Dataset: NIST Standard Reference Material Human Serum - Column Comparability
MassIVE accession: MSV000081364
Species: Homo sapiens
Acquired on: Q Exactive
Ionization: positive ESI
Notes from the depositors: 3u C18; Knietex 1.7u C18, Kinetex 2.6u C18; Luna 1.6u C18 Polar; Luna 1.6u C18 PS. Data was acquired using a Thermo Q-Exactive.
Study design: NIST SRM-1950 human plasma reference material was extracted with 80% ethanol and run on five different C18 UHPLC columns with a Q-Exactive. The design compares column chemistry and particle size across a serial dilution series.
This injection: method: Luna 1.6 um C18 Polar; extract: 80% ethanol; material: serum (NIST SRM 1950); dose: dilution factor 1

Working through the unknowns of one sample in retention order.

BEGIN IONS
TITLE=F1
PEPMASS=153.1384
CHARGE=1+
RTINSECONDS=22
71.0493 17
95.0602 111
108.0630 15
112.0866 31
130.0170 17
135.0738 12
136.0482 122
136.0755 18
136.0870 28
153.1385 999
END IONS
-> Ion formula probably C9H17N2+.

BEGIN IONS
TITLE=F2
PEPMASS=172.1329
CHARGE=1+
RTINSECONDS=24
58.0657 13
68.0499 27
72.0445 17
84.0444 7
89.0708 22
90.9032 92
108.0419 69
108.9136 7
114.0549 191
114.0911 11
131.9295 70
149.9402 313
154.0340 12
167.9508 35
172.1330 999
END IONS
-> Ion formula C9H18NO2+; adduct and structure open. A better scan would help confirm this.

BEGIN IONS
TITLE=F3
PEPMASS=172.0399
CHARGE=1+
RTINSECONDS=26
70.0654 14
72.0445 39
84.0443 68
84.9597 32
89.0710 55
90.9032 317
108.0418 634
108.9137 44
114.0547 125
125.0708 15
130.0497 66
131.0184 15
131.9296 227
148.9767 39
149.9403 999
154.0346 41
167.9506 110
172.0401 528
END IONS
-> Ion formula C5H11NNaO2S+; adduct and structure open. This ion alone may not settle the call.

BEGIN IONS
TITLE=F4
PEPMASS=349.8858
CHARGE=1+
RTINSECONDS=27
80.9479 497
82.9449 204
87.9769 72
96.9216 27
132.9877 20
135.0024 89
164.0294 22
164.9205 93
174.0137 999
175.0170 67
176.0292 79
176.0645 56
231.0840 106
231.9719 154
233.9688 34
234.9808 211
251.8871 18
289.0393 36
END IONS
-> Reads as inorganic or metal-containing ion.

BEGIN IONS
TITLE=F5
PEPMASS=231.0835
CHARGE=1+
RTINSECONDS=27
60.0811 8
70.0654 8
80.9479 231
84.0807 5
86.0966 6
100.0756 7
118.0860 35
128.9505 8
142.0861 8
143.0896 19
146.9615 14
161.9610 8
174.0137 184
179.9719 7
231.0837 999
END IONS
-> Reads as inorganic or metal-containing ion. A better scan would help confirm this.

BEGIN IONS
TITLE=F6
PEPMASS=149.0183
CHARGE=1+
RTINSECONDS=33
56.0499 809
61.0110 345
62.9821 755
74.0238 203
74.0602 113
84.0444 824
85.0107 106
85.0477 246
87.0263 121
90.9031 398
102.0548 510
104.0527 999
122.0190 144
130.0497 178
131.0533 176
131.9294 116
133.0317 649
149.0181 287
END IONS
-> Low-mass fragments fit 74.0238 C2H4NO2+. No formula scored well. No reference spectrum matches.

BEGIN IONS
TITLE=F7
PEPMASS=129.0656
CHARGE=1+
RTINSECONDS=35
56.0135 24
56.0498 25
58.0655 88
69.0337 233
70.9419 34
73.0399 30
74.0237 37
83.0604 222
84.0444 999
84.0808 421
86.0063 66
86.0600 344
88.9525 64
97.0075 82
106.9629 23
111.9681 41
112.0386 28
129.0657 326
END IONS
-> [M+H]+ of C5H8N2O2; a weak lead is 5,6-dihydro thymine, CC1CNC(=O)NC1=O or something close to it.
Fragment ions: m/z 129.0657 C5H9N2O2+ (precursor) | m/z 86.0600 C4H8NO+ (loss of HNCO) | m/z 84.0444 C4H6NO+ (loss of CH3NO) | m/z 83.0604 C4H7N2+ (loss of CH2O2) | m/z 69.0337 C4H5O+ (loss of CH4N2O) | m/z 58.0655 C3H8N+ (loss of C2HNO2)
Structure candidates, most likely first: 5,6-dihydro thymine, CC1CNC(=O)NC1=O as [M+H]+, p=0.27 | beta-Ureidoisobutyric acid, CC(CNC(N)=O)C(=O)O as [M+H-H2O]+, p=0.19 | not listed, p=0.54

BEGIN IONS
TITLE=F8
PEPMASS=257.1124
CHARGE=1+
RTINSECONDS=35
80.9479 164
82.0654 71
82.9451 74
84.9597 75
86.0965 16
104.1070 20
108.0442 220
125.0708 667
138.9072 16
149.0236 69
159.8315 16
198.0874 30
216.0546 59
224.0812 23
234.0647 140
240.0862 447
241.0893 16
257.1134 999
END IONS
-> Ion C11H17N2O5+, likely [M+H]+ of C11H16N2O5; structure open.
Fragment ions: m/z 257.1134 C11H17N2O5+ (precursor) | m/z 240.0862 C11H14NO5+ (loss of NH3) | m/z 149.0236 C8H5O3+ (loss of C3H12N2O2) | m/z 125.0708 C6H9N2O+ (loss of C5H8O4) | m/z 108.0442 C6H6NO+ (loss of C5H11NO4) | m/z 82.0654 C5H8N+ (loss of C6H9NO5)
Structure candidates for C11H16N2O5 [M+H]+, most likely first: 1-(beta-Ribofuranosyl)-1,4-dihydronicotinamide, NC(=O)C1=CN(C2OC(CO)C(O)C2O)C=CC1, p=0.50 | not listed, p=0.50

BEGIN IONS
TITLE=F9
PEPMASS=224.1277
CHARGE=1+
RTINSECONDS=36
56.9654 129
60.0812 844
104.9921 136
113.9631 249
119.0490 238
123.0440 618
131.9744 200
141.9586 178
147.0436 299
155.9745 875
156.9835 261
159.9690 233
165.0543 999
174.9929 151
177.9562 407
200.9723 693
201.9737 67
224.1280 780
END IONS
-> Ion formula C12H18NO3+; adduct and structure open. A better scan would help confirm this.

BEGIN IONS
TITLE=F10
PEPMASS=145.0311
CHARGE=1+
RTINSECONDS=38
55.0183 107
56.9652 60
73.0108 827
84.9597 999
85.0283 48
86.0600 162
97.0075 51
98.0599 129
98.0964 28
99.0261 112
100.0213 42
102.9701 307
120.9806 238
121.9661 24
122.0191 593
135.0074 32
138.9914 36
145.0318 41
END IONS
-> Ion formula probably C6H9O2S+. This spectrum alone may not be enough to confirm it. Much of the strong signal is not assigned to this ion.

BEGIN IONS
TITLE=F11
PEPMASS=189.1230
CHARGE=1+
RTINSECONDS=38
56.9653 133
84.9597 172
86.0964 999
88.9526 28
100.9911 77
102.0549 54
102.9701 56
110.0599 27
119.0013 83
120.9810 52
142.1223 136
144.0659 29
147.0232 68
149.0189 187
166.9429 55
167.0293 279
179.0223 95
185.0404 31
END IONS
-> Ion C8H17N2O3+, likely [M+H]+ of C8H16N2O3; structure open. Likely class: Carboxylic acids and derivatives.
Fragment ions: m/z 102.0549 C4H8NO2+ (loss of C4H9NO) | m/z 86.0964 C5H12N+ (loss of C3H5NO3)

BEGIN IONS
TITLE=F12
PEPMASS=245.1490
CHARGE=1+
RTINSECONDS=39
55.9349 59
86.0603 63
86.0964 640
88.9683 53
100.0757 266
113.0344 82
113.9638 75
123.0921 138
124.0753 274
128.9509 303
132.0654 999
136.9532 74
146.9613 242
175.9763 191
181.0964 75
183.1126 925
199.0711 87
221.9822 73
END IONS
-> Ion C11H21N2O4+, likely [M+H]+ of C11H20N2O4; structure open. Likely class: Carboxylic acids and derivatives.
Fragment ions: m/z 183.1126 C9H15N2O2+ (loss of C2H6O2) | m/z 181.0964 C9H13N2O2+ (loss of C2H8O2) | m/z 132.0654 C5H10NO3+ (loss of C6H11NO) | m/z 124.0753 C7H10NO+ (loss of C4H11NO3) | m/z 123.0921 C7H11N2+ (loss of C4H10O4) | m/z 113.0344 C4H5N2O2+ (loss of C7H16O2) | m/z 100.0757 C5H10NO+ (loss of C6H11NO3) | m/z 86.0964 C5H12N+ (loss of C6H9NO4) | m/z 86.0603 C4H8NO+ (loss of C7H13NO3)
Structure candidates for C11H20N2O4 [M+H]+, most likely first: CC(C)CC(N)C(=O)N1CC(O)CC1C(=O)O, p=0.40 | isoleucyl-hydroxyproline, CCC(C)C(N)C(=O)N1CC(O)CC1C(=O)O, p=0.14 | 4-(2-amino-4-methylpentanoyl)morpholine-3-carboxylic acid, CC(C)CC(N)C(=O)N1CCOCC1C(=O)O, p=0.04 | CC(C)(C)C(N)C(=O)N1CC(O)CC1C(=O)O, p=0.04 | not listed, p=0.38

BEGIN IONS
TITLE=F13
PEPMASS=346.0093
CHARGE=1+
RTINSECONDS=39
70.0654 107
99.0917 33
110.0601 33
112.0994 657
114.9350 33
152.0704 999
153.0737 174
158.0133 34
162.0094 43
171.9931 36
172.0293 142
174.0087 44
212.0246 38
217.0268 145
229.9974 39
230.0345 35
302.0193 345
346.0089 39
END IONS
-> Precursor loses CO2 to 302.0193. Low-mass fragments fit 70.0654 C4H8N+. No formula scored well. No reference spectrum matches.

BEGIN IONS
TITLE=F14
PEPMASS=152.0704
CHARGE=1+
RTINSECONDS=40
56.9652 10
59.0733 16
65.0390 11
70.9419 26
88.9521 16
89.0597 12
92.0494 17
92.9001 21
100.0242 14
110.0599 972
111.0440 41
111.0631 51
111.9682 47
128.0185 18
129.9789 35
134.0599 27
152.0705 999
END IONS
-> Tentatively Acetaminophen, CC(=O)Nc1ccc(O)cc1 (C8H9NO2, [M+H]+).
Fragment ions: m/z 152.0705 C8H10NO2+ (precursor) | m/z 111.0440 C6H7O2+ (loss of C2H3N) | m/z 110.0599 C6H8NO+ (loss of C2H2O)
Structure candidates for C8H9NO2 [M+H]+, most likely first: Acetaminophen, CC(=O)Nc1ccc(O)cc1, p=0.51 | 2-Acetamidophenol, CC(=O)Nc1ccccc1O, p=0.05 | not listed, p=0.44

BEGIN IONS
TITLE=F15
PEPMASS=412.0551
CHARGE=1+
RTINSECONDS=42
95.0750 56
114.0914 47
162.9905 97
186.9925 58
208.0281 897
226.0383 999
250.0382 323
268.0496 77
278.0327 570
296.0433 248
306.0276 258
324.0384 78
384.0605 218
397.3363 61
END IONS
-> Precursor loses CO to 384.0605. No formula scored well. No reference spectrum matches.

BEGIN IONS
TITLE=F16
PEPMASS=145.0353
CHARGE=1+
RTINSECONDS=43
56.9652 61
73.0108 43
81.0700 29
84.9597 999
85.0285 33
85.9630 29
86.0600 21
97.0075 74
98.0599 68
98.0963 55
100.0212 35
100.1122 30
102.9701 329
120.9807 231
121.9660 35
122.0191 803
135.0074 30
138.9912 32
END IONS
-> No formula scored well. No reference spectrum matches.

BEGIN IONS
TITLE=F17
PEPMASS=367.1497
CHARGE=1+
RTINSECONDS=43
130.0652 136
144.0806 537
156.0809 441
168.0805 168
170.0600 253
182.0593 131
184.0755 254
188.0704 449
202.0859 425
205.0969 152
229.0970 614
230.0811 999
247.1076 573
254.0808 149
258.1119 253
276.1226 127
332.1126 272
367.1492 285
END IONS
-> Likely 1-beta-D-Glucopyranosyl-L-tryptophan, NC(Cc1cn(C2OC(CO)C(O)C(O)C2O)c2ccccc12)C(=O)O or a close isomer (C17H22N2O7, [M+H]+).
Fragment ions: m/z 367.1492 C17H23N2O7+ (precursor) | m/z 332.1126 C17H18NO6+ (loss of H2O + NH3) | m/z 276.1226 C15H18NO4+ (loss of C2H5NO3) | m/z 258.1119 C15H16NO3+ (loss of C2H7NO4) | m/z 254.0808 C15H12NO3+ (loss of C2H11NO4) | m/z 247.1076 C13H15N2O3+ (loss of C4H8O4) | m/z 230.0811 C13H12NO3+ (loss of C4H11NO4) | m/z 229.0970 C13H13N2O2+ (loss of C4H10O5) | m/z 205.0969 C11H13N2O2+ (loss of C6H10O5) | m/z 202.0859 C12H12NO2+ (loss of C5H11NO5) | m/z 188.0704 C11H10NO2+ (loss of C6H13NO5) | m/z 184.0755 C12H10NO+ (loss of C5H13NO6) | m/z 182.0593 C12H8NO+ (loss of C5H15NO6) | m/z 170.0600 C11H8NO+ (loss of C6H15NO6) | m/z 168.0805 C12H10N+ (loss of C5H13NO7) | m/z 156.0809 C11H10N+ | m/z 144.0806 C10H10N+ | m/z 130.0652 C9H8N+
Structure candidates for C17H22N2O7 [M+H]+, most likely first: Tryptophan 2-C-mannoside, NC(Cc1c(C2OC(CO)C(O)C(O)C2O)[nH]c2ccccc12)C(=O)O, p=0.30 | O=C(O)C1Cc2c([nH]c3ccccc23)C(C(O)C(O)C(O)C(O)CO)N1, p=0.12 | 1-beta-D-Glucopyranosyl-L-tryptophan, NC(Cc1cn(C2OC(CO)C(O)C(O)C2O)c2ccccc12)C(=O)O, p=0.10 | not listed, p=0.48

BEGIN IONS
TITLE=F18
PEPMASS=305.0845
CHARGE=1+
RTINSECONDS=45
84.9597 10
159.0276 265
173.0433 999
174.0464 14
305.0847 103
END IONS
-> Ion C11H14N4NaO5+, likely [M+Na]+ of C11H14N4O5; structure open.
Fragment ions: m/z 305.0847 C11H14N4NaO5+ (precursor) | m/z 173.0433 C6H6N4NaO+ (loss of C5H8O4) | m/z 159.0276 C5H4N4NaO+ (loss of C6H10O4)
Structure candidates for C11H14N4O5 [M+Na]+, most likely first: 1-Methylinosine, Cn1cnc2c(ncn2C2OC(CO)C(O)C2O)c1=O, p=0.08 | 6-O-methylinosine, COc1ncnc2c1ncn2C1OC(CO)C(O)C1O, p=0.03 | not listed, p=0.89

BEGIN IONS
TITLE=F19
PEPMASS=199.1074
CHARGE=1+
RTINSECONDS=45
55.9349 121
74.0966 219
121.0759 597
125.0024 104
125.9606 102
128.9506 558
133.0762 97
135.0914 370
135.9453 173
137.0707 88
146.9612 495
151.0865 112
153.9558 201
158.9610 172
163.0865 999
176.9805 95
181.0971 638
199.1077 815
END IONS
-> Ion C9H15N2O3+, likely [M+H]+ of C9H14N2O3; structure open.
Fragment ions: m/z 199.1077 C9H15N2O3+ (precursor) | m/z 181.0971 C9H13N2O2+ (loss of H2O) | m/z 163.0865 C9H11N2O+ (loss of 2 H2O) | m/z 151.0865 C8H11N2O+ (loss of CH4O2) | m/z 137.0707 C7H9N2O+ (loss of C2H6O2) | m/z 135.0914 C8H11N2+ (loss of CH2O2 + H2O) | m/z 133.0762 C8H9N2+ (loss of CH6O3) | m/z 121.0759 C7H9N2+ (loss of C2H6O3) | m/z 74.0966 C4H12N+ (loss of C5H3NO3)
Structure candidates for C9H14N2O3 [M+H]+, most likely first: 2-Methyl-3-(2',3',4'-trihydroxybutyl)pyrazine, Cc1nccnc1CC(O)C(O)CO, p=0.25 | 4-(6-methylpyrazin-2-yl)butane-1,2,3-triol, Cc1cncc(CC(O)C(O)CO)n1, p=0.17 | not listed, p=0.58

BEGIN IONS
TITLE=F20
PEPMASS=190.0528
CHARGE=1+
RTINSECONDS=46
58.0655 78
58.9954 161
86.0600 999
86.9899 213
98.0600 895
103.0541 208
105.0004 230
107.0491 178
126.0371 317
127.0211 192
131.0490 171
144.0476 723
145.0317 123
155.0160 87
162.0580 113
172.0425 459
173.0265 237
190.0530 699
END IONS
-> Tentatively 4-[[(1R)-1-carboxy-2-sulfanylethyl]amino]butanoic acid, O=C(O)CCCNC(CS)C(=O)O (C7H13NO4S, [M+H-H2O]+). Likely class: Carboxylic acids and derivatives.
Fragment ions: m/z 190.0530 C7H12NO3S+ (precursor) | m/z 173.0265 C7H9O3S+ (loss of NH3) | m/z 172.0425 C7H10NO2S+ (loss of H2O) | m/z 162.0580 C6H12NO2S+ (loss of CO) | m/z 155.0160 C7H7O2S+ (loss of H2O + NH3) | m/z 145.0317 C6H9O2S+ (loss of CH3NO) | m/z 144.0476 C6H10NOS+ (loss of CH2O2) | m/z 127.0211 C6H7OS+ (loss of CH5NO2) | m/z 126.0371 C6H8NS+ (loss of CH2O2 + H2O) | m/z 107.0491 C7H7O+ (loss of H5NO2S) | m/z 105.0004 C3H5O2S+ (loss of C4H7NO) | m/z 98.0600 C5H8NO+ (loss of C2H4O2S) | m/z 86.9899 C3H3OS+ (loss of C4H9NO2) | m/z 86.0600 C4H8NO+ (loss of C3H4O2S) | m/z 58.9954 C2H3S+ (loss of C5H9NO3) | m/z 58.0655 C3H8N+ (loss of C4H4O3S)
Structure candidates, most likely first: 4-[[(1R)-1-carboxy-2-sulfanylethyl]amino]butanoic acid, O=C(O)CCCNC(CS)C(=O)O as [M+H-H2O]+, p=0.55 | 2-propanoyl-1,3-thiazolidine-4-carboxylic acid, CCC(=O)C1NC(C(=O)O)CS1 as [M+H]+, p=0.05 | not listed, p=0.40

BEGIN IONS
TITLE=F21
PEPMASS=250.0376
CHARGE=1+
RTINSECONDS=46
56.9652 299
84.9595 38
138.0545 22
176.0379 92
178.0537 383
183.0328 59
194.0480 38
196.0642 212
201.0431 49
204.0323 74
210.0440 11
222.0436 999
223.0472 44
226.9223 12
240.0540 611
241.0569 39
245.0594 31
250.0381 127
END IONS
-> Likely calcium adduct ion: CaC10H12NO4+.

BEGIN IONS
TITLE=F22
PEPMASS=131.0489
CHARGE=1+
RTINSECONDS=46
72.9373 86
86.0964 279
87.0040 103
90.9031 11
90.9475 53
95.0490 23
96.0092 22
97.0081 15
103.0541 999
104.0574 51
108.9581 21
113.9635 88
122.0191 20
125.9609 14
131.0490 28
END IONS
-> Precursor loses CO to 103.0541. Low-mass fragments fit 103.0541 C8H7+. No formula scored well. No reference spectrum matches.

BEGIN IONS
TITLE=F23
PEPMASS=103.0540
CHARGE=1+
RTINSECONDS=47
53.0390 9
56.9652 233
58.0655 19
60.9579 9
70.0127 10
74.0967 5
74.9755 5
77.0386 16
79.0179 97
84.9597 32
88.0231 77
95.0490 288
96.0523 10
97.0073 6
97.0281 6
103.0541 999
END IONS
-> Ion formula C8H7+; adduct and structure open. Possibly formed in the source.

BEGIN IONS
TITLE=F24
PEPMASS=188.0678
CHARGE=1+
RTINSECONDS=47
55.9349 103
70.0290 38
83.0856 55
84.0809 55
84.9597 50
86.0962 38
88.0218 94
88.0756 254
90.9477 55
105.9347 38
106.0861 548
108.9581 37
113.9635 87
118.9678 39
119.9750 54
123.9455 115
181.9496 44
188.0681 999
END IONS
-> Ion formula C9H11NNaO2+; adduct and structure open. This ion alone may not settle the call.

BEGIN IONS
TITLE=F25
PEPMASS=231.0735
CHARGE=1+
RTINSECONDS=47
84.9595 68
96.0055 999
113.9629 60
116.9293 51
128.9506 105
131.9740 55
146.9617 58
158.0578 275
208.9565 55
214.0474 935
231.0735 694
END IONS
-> [M+Na]+ of C10H12N2O3, probably Kynurenine, Nc1ccccc1C(=O)CC(N)C(=O)O. Likely class: Organooxygen compounds.
Fragment ions: m/z 231.0735 C10H12N2NaO3+ (precursor) | m/z 214.0474 C10H9NNaO3+ (loss of NH3) | m/z 158.0578 C8H9NNaO+ (loss of C2H3NO2) | m/z 96.0055 C2H3NNaO2+ (loss of C8H9NO)
Structure candidates for C10H12N2O3 [M+Na]+, most likely first: Kynurenine, Nc1ccccc1C(=O)CC(N)C(=O)O, p=0.87 | not listed, p=0.13
